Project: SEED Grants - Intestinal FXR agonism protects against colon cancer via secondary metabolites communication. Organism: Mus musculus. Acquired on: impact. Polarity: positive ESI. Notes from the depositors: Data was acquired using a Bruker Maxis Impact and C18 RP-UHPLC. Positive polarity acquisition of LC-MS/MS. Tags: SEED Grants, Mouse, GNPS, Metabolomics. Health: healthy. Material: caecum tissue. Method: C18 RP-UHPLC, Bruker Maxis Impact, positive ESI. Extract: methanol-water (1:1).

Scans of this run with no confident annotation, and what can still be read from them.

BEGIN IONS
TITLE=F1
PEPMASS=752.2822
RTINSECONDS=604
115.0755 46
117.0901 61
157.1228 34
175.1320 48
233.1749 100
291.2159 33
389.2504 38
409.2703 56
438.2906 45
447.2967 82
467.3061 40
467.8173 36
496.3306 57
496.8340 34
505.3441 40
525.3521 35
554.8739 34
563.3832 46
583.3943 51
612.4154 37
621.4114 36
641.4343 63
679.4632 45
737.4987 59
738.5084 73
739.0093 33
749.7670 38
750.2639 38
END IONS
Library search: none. No confident formula. Small ions: 157.1228 C9H17O2+, 115.0755 C6H11O2+.

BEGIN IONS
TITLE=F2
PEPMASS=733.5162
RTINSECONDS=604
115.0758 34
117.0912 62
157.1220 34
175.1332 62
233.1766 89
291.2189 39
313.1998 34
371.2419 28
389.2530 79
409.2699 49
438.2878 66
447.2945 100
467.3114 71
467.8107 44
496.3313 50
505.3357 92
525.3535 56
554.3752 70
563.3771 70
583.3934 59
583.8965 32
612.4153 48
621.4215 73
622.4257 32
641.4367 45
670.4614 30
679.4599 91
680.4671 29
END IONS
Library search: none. No confident formula. Small ions: 157.1220 C9H17O2+, 117.0912 C6H13O2+, 115.0758 C6H11O2+.

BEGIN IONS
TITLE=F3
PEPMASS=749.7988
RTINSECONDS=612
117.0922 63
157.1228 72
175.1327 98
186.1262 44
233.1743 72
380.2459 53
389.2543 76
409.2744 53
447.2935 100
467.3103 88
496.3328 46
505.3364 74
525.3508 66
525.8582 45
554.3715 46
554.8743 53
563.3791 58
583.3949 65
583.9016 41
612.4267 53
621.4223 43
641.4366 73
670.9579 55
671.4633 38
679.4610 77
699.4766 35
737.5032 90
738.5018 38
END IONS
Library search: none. No confident formula. Small ions: 157.1228 C9H17O2+.

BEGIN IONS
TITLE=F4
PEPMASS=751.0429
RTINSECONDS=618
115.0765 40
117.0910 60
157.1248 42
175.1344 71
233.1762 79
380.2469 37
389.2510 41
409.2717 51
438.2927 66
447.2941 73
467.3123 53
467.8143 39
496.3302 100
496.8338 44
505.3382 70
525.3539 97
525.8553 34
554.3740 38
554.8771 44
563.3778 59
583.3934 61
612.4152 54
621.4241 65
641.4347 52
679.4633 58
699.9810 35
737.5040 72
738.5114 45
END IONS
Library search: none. No confident formula. Small ions: 117.0910 C6H13O2+.

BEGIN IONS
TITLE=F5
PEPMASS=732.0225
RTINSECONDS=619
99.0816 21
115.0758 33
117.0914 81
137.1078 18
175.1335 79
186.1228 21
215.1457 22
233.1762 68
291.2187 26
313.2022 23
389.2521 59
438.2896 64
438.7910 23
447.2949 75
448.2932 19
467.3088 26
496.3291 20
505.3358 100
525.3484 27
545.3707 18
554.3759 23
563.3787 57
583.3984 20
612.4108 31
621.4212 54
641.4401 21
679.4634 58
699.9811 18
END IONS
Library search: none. No confident formula. Small ions: 137.1078 C8H13N2+, 117.0914 C6H13O2+, 115.0758 C6H11O2+.

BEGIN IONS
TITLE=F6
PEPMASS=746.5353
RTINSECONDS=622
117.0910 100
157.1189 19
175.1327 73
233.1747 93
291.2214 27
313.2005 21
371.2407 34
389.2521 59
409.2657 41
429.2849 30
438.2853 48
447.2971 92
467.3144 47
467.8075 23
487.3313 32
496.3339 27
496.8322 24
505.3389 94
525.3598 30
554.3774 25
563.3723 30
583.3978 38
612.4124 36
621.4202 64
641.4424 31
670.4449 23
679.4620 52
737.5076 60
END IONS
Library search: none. No confident formula. Small ions: 117.0910 C6H13O2+.

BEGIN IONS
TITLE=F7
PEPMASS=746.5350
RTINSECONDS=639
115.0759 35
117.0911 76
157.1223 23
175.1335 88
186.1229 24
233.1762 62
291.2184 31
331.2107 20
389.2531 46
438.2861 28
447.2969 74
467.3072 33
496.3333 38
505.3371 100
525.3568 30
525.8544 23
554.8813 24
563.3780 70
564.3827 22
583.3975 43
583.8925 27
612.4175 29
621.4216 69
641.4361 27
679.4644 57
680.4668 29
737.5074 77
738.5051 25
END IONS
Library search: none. No confident formula. Small ions: 157.1223 C9H17O2+, 117.0911 C6H13O2+, 115.0759 C6H11O2+.

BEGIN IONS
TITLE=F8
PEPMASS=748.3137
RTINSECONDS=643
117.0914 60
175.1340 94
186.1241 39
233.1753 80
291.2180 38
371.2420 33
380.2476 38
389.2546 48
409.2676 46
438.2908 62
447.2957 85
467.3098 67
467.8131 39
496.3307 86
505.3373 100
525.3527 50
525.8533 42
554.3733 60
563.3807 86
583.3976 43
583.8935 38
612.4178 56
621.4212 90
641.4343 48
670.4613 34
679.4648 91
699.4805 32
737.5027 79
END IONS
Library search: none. No confident formula. Small ions: 117.0914 C6H13O2+.
